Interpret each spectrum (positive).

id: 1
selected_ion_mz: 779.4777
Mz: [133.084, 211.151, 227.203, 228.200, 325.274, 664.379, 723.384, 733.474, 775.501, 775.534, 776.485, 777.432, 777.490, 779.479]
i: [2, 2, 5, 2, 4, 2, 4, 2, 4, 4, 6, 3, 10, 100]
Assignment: Precursor loses CH2O2 to 733.474. It comes off at 6.6 min.

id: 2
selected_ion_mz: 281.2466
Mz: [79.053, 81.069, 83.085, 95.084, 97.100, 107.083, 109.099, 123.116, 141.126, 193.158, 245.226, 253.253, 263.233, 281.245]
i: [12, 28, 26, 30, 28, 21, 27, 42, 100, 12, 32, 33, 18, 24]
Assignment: Composition C18H33O2+; not identified further. A better scan would help confirm this. It comes off at 6.6 min.

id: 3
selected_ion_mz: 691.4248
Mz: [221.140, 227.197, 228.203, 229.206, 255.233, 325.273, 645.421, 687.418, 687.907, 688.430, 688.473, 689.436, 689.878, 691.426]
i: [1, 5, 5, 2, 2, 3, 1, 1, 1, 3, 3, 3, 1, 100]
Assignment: Tentative composition C33H64NaO13+. This ion alone may not settle the call. It comes off at 6.6 min.

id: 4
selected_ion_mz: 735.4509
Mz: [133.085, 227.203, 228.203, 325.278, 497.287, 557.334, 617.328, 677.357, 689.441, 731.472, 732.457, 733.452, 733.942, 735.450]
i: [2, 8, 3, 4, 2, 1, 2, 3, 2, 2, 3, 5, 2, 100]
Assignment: Tentative composition C35H68NaO14+. This ion alone may not settle the call. It comes off at 6.6 min.

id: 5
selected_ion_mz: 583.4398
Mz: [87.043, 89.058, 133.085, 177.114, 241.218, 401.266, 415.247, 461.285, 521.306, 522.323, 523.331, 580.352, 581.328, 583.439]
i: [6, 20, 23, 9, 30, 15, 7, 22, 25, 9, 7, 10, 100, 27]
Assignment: Peaks explained: 133.085 C6H13O3+, 87.043 C4H7O2+. Tentative composition C30H63O10+. Some main peaks are unassigned, so the spectrum may be mixed. It comes off at 6.5 min.

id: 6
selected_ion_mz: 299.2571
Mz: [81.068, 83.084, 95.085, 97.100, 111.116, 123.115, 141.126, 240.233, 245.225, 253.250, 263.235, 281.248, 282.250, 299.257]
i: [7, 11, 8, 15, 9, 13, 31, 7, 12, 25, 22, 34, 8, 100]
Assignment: Ion C18H35O3+, likely [M+H]+ of C18H34O3; structure open. Estimated probability 0.87. It comes off at 6.6 min.
Structure candidates for C18H34O3 [M+H]+, most likely first: 10-Oxooctadecanoic acid, CCCCCCCCC(=O)CCCCCCCCC(=O)O: 0.26; FA 18:1+1O, CCCCCCCCC1OC1CCCCCCCC(=O)O: 0.05; none of these: 0.69

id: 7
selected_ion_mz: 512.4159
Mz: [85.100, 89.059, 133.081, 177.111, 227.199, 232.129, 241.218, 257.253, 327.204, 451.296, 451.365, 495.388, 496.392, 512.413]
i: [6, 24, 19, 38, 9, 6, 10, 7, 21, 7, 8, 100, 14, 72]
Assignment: Ion C26H58NO8+, likely [M+NH4]+ of C26H54O8; structure open. A better scan would help confirm this. Estimated probability 0.70. It comes off at 6.6 min.
Structure candidates for C26H54O8 [M+NH4]+, most likely first: Dodecylheptaglycol, CCCCCCCCCCCCOCCOCCOCCOCCOCCOCCOCCO: 0.24; none of these: 0.76

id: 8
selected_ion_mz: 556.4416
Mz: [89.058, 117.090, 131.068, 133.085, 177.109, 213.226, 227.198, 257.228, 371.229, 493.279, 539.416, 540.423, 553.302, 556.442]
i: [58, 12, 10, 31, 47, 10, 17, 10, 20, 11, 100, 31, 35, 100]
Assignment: Tentative composition C28H62NO9+. A better scan would help confirm this. It comes off at 6.6 min.

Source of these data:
Organism or sample type: Homo sapiens
Instrument: maXis
Study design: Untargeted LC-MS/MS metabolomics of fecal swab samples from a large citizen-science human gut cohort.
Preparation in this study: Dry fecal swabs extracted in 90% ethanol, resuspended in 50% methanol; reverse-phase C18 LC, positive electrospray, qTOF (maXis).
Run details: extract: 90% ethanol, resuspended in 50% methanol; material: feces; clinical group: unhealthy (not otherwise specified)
Dataset: AmericanGut3K dataset
